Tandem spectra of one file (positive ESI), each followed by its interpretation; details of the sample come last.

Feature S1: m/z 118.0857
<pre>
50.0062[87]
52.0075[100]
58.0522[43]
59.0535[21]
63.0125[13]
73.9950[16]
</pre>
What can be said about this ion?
Ion formula probably C5H12NO2+. This scan alone may not settle the call. Some main peaks are unassigned, so the spectrum may be mixed. RT = 46 s

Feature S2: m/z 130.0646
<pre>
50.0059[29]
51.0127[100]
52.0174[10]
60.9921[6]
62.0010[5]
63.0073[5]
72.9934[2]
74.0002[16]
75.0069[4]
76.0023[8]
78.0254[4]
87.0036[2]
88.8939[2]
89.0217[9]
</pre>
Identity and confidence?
Ion formula C9H8N+; adduct and structure open. This scan alone may not settle the call. Some main peaks are unassigned, so the spectrum may be mixed. RT = 47 s

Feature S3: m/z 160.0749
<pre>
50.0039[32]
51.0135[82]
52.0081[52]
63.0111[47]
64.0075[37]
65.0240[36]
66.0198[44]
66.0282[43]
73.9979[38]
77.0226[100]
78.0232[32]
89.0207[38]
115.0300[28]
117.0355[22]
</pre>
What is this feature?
Ion formula C10H10NO+; adduct and structure open. This scan alone may not settle the call. Some main peaks are unassigned, so the spectrum may be mixed. RT = 47 s

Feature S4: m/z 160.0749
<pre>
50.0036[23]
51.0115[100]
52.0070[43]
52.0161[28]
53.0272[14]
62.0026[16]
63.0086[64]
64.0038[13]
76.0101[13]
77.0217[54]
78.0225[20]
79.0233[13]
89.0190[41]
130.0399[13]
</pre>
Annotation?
Likely formula C10H9NO ([M+H]+, ion C10H10NO+). This scan alone may not settle the call. RT = 48 s.
Fragment ions: 50.0036 = C3N+ (C7H10O lost); 62.0026 = C4N+ (C6H10O lost)
Possible structures for C10H9NO [M+H]+ (probability): 1-methyl-2-quinolinone, Cn1c(=O)ccc2ccccc21 0.08; Hydroxymethylquinoline, Cc1cc(O)c2ccccc2n1 0.03; 2-(4-methoxyphenyl)prop-2-enenitrile, C=C(C#N)c1ccc(OC)cc1 0.03; none of these 0.86

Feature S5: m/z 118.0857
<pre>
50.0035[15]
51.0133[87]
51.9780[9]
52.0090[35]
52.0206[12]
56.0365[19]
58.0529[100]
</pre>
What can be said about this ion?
Ion formula C5H12NO2+; adduct and structure open. This scan alone may not settle the call. Some main peaks are unassigned, so the spectrum may be mixed. RT = 48 s

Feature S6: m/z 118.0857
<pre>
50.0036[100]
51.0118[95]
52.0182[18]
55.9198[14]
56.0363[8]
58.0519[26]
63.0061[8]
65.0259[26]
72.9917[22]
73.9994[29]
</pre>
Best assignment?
Ion formula probably C5H12NO2+. RT = 50 s

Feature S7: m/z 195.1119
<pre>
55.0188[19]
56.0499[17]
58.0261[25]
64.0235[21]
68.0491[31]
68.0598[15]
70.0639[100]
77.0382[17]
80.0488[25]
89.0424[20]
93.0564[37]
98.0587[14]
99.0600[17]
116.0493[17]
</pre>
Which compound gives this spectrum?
Ion formula probably C10H15N2O2+. RT = 51 s.
Fragment ions: 55.0188 = C3H3O+ (C7H12N2O lost); 56.0499 = C3H6N+ (C7H9NO2 lost); 68.0491 = C4H6N+ (C6H9NO2 lost); 70.0639 = C4H8N+ (C6H7NO2 lost); 77.0382 = C6H5+ (C4H10N2O2 lost); 80.0488 = C5H6N+ (C5H9NO2 lost); 98.0587 = C5H8NO+ (C5H7NO lost); 116.0493 = C8H6N+ (C2H9NO2 lost)
Possible structures for C10H14N2O2 [M+H]+ (probability): O=C1C2CCCN2C(=O)C2CCCN12 0.17; 6-(3-methyl-5-oxo-2H-pyrrol-1-yl)piperidin-2-one, CC1=CC(=O)N(C2CCCC(=O)N2)C1 0.11; none of these 0.72

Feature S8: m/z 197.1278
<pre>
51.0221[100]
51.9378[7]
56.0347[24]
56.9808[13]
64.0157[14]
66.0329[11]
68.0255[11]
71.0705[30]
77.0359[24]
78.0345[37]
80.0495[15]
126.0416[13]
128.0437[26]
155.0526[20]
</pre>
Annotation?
Ion formula probably C10H17N2O2+. RT = 52 s.
Fragment ions: 51.0221 = C4H3+ (C6H14N2O2 lost); 66.0329 = C4H4N+ (C6H13NO2 lost); 78.0345 = C5H4N+ (C5H13NO2 lost); 80.0495 = C5H6N+ (C5H11NO2 lost)

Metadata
Source: Antarctic bacteria
MS platform: Agilent QTOF
Run details: medium: IMA; treatment: sodium nitroprusside (SNP)
Data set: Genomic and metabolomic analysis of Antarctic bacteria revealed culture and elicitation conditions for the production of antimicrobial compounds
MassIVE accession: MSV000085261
